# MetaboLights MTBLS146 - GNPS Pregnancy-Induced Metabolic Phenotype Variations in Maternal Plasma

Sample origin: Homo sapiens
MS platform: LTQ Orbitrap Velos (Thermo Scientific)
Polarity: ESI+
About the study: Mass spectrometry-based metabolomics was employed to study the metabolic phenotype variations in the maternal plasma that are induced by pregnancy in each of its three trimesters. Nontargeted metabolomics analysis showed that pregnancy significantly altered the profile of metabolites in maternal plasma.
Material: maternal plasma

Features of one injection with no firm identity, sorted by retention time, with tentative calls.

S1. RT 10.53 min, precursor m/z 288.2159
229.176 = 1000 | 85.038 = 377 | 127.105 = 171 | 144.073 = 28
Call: Tentative composition C15H30NO4+. A better scan would help confirm this. Much of the strong signal is not assigned to this ion.

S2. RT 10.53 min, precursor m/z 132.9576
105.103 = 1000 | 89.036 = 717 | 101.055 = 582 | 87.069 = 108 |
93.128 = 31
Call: Reads as inorganic or metal-containing ion. A better scan would help confirm this.

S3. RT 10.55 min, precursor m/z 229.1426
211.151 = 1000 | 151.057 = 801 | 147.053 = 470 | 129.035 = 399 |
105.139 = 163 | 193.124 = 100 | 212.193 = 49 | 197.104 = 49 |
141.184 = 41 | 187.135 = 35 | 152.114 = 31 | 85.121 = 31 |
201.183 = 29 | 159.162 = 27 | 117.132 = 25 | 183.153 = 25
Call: Tentative composition C12H21O4+. A better scan would help confirm this. Much of the strong signal is not assigned to this ion.

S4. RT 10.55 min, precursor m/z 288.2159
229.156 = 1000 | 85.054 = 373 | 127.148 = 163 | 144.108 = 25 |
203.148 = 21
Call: Tentative composition C15H30NO4+. A better scan would help confirm this. Much of the strong signal is not assigned to this ion.

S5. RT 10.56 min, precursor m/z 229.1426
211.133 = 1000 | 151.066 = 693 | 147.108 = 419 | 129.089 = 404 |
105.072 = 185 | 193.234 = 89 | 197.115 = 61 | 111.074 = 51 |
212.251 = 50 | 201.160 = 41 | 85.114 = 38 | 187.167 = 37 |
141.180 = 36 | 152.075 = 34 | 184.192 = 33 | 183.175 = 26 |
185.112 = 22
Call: Tentative composition C12H21O4+. A better scan would help confirm this. Much of the strong signal is not assigned to this ion.

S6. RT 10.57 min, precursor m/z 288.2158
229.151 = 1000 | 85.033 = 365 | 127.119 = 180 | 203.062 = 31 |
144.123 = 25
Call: Tentative composition C15H30NO4+. A better scan would help confirm this. Much of the strong signal is not assigned to this ion.

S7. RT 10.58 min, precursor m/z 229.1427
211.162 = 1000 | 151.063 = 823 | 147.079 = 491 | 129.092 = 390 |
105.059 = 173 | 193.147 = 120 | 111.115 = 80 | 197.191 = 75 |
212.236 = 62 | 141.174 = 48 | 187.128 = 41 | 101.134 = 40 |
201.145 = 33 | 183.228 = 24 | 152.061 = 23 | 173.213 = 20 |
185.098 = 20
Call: Tentative composition C12H21O4+. A better scan would help confirm this. Much of the strong signal is not assigned to this ion.

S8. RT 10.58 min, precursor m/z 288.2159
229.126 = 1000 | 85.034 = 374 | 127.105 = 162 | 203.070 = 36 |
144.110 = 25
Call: Ion formula C15H30NO4+; adduct and structure open. A better scan would help confirm this. Much of the strong signal is not assigned to this ion.
